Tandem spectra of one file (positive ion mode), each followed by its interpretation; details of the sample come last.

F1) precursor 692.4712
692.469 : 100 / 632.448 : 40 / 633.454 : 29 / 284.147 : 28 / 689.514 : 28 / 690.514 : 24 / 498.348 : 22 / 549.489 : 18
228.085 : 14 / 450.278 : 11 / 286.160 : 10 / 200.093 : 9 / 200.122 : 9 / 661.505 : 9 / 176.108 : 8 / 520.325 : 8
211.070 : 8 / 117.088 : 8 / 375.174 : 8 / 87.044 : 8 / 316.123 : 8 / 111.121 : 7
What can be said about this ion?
Losses from the precursor: C2H4O2 to 632.448. Small ions: 87.044 C4H7O2+. Retention 599 s.

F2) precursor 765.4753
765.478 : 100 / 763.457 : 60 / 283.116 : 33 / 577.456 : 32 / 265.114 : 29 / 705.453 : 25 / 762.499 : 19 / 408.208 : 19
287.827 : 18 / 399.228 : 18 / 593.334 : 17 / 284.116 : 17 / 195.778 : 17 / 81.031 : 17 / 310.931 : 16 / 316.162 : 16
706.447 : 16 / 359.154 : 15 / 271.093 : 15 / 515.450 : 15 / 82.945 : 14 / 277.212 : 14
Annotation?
Losses from the precursor: C2H4O2 to 705.453. Retention 599 s.

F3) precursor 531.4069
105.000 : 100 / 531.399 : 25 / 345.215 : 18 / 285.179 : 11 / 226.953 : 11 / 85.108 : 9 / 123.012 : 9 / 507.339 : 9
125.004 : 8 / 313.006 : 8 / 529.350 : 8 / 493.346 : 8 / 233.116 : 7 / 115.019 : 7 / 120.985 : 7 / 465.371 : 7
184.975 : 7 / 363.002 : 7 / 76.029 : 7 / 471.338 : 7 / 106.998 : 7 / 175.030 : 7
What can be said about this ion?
[M+H]+ of C30H58O5S; a weak lead is Didodecyl 3,3'-sulphinylbispropionate, CCCCCCCCCCCCOC(=O)CC[S+]([O-])CCC(=O)OCCCCCCCCCCCC or something close to it. Class: Carboxylic acids and derivatives. Retention 657 s.
Structure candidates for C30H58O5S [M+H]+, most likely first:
- 0.68 Didodecyl 3,3'-sulphinylbispropionate, CCCCCCCCCCCCOC(=O)CC[S+]([O-])CCC(=O)OCCCCCCCCCCCC
- 0.32 not listed
Peaks:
- 465.371 C29H53O2S+ (loss of CH6O3)
- 125.004 C6H5OS+
- 123.012 C3H7O3S+
- 106.998 C2H3O5+
- 105.000 C3H5O2S+

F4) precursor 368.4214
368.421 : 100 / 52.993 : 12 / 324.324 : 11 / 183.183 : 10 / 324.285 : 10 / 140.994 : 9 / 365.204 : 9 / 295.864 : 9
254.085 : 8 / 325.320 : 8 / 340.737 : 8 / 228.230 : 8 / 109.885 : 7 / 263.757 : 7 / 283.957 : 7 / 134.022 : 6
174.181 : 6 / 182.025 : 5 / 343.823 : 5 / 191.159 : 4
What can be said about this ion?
Best ion formula, uncertain: C25H54N+. A better scan would help confirm this. Retention 712 s.

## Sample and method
Organism or sample type: Pseudomonas aeruginosa
MS platform: maXis
Preparation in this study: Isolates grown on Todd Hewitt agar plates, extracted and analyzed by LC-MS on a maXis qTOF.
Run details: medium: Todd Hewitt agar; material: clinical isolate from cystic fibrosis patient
Data set: CF Strains Todd Hewitt Agar
